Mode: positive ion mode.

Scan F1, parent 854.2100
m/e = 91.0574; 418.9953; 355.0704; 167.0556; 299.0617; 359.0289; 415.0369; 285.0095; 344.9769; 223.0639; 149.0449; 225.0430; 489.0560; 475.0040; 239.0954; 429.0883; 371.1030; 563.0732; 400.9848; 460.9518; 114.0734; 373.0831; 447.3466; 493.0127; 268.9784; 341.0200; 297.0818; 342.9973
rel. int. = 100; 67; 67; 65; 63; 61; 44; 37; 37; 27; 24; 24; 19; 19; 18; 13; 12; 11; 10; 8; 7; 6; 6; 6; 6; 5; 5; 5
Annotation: Reads as siloxane background ion. Confidence 0.95. Eluted at 11.4 min.

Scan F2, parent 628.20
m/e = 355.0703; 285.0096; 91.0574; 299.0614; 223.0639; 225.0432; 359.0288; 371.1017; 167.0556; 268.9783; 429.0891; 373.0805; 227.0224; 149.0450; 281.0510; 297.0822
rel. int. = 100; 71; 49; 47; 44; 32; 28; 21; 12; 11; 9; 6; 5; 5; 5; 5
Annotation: Reads as siloxane background ion. Confidence 0.95. Eluted at 11.5 min.

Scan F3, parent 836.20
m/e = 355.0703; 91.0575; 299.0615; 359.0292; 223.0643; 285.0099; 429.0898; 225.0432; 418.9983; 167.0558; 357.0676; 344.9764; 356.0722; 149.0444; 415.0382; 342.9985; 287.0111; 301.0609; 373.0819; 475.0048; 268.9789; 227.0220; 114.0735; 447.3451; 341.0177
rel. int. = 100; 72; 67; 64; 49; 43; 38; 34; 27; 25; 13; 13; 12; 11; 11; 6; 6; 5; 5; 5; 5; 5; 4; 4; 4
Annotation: Reads as siloxane background ion. Confidence 0.95. Eluted at 11.4 min.

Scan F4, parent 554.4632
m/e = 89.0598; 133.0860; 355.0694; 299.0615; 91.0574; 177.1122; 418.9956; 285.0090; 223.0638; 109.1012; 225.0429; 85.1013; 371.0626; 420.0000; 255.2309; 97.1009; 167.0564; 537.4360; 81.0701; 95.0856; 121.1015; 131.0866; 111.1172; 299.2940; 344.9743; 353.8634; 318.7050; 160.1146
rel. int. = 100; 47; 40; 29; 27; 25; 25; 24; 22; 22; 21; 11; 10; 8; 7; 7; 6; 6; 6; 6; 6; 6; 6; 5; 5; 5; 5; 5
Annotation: By mass alone: 133.0860 C6H13O3+, 109.1012 C8H13+, 89.0598 C4H9O2+. Often a marker: 133.0860 (polyethylene glycol unit), 89.0598 (polyethylene glycol unit); isomers are possible. Eluted at 11.6 min.

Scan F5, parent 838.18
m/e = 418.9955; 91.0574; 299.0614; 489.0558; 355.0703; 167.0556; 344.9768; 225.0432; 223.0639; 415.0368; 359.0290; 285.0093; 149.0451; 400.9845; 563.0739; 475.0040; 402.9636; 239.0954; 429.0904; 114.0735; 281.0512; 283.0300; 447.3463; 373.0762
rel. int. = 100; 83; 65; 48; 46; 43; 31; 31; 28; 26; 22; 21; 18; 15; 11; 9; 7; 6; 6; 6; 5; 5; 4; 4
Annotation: Reads as siloxane background ion. Confidence 0.95. Eluted at 11.6 min.

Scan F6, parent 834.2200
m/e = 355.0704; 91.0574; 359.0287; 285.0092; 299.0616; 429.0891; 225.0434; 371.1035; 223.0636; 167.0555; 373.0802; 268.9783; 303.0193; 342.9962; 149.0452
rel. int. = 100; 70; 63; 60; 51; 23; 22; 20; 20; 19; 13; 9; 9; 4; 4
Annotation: Reads as siloxane background ion. Confidence 0.95. Eluted at 11.5 min.

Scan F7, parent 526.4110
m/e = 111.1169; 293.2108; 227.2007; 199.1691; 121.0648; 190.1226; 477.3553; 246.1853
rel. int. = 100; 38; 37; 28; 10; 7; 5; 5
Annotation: By mass alone: 121.0648 C8H9O+, 111.1169 C8H15+. Eluted at 11.5 min.

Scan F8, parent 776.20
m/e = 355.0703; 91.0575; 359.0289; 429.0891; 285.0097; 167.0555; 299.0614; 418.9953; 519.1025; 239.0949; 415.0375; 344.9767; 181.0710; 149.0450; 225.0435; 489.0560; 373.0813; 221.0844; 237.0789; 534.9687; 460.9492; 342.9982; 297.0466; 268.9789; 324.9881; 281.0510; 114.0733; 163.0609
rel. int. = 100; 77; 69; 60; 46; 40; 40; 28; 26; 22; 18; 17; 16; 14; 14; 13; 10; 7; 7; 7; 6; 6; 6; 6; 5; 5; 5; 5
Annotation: Reads as siloxane background ion. Confidence 0.95. Eluted at 11.6 min.

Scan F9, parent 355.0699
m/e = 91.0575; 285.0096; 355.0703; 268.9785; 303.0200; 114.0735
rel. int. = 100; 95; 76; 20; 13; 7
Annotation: Reads as siloxane background ion. Confidence 0.95. Eluted at 11.5 min.

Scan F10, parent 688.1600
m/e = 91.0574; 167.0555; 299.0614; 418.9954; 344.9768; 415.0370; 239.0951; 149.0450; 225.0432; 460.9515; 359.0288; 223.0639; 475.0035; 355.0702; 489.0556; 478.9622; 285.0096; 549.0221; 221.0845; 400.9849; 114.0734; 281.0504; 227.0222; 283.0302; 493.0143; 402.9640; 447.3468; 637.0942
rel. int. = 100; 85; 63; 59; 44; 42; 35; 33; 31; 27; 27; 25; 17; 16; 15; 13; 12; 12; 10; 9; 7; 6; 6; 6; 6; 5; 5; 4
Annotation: Reads as siloxane background ion. Confidence 0.95. Eluted at 11.6 min.

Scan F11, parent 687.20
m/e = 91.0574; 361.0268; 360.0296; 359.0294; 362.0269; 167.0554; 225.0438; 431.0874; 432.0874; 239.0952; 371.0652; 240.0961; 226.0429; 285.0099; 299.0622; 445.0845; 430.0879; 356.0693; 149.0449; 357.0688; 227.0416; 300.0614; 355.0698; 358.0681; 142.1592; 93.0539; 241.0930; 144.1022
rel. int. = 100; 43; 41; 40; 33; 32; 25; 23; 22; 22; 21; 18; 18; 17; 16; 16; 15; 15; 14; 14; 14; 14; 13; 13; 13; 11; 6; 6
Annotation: By mass alone: 144.1022 C7H14NO2+, 142.1592 C9H20N+. Eluted at 11.5 min.

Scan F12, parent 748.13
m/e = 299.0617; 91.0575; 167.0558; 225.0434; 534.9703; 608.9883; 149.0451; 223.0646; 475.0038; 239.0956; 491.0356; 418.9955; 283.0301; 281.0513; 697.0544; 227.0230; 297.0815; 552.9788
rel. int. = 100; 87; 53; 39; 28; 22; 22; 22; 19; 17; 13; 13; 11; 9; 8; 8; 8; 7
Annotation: Reads as siloxane background ion. Confidence 0.95. Eluted at 11.6 min.

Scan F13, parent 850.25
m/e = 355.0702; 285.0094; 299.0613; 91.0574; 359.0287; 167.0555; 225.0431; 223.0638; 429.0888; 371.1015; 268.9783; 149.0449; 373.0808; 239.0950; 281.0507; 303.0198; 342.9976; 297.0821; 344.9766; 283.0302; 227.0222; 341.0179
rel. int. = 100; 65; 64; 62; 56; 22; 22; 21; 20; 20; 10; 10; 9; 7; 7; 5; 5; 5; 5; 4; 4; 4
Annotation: Reads as siloxane background ion. Confidence 0.95. Eluted at 11.6 min.

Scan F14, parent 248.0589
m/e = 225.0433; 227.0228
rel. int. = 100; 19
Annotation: Reads as siloxane background ion. Confidence 0.95. Eluted at 11.5 min.

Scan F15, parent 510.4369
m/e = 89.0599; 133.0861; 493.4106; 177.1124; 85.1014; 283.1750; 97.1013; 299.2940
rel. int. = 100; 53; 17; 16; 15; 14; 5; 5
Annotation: By mass alone: 133.0861 C6H13O3+, 89.0599 C4H9O2+, 85.1014 C6H13+. Often a marker: 133.0861 (polyethylene glycol unit), 89.0599 (polyethylene glycol unit); isomers are possible. Eluted at 11.6 min.

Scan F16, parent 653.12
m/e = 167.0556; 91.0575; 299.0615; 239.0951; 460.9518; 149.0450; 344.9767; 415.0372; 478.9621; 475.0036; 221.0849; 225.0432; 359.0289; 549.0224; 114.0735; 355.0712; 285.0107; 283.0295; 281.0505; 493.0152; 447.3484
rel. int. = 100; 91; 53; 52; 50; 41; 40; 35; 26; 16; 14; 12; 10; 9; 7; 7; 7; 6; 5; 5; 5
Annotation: Reads as siloxane background ion. Confidence 0.95. Eluted at 11.6 min.

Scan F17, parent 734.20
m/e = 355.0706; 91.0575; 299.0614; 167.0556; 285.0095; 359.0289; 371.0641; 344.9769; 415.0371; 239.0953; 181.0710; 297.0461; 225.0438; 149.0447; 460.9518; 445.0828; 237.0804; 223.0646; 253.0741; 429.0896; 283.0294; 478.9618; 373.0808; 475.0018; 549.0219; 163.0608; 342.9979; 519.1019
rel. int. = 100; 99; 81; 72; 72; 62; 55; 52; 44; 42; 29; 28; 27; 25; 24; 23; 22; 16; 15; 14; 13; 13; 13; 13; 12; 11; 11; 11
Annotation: Reads as siloxane background ion. Confidence 0.95. Eluted at 11.5 min.

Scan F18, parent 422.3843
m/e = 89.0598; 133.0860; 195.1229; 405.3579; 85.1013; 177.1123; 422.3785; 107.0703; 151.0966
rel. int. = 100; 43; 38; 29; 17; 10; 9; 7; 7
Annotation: By mass alone: 133.0860 C6H13O3+, 89.0598 C4H9O2+, 85.1013 C6H13+. Often a marker: 133.0860 (polyethylene glycol unit), 89.0598 (polyethylene glycol unit); isomers are possible. Eluted at 11.6 min.

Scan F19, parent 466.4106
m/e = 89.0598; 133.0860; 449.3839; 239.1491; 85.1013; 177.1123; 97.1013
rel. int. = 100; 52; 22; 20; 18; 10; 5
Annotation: By mass alone: 133.0860 C6H13O3+, 89.0598 C4H9O2+, 85.1013 C6H13+. Often a marker: 133.0860 (polyethylene glycol unit), 89.0598 (polyethylene glycol unit); isomers are possible. Eluted at 11.6 min.

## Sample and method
Source given for the study: environmental samples
Instrument: Q Exactive
Study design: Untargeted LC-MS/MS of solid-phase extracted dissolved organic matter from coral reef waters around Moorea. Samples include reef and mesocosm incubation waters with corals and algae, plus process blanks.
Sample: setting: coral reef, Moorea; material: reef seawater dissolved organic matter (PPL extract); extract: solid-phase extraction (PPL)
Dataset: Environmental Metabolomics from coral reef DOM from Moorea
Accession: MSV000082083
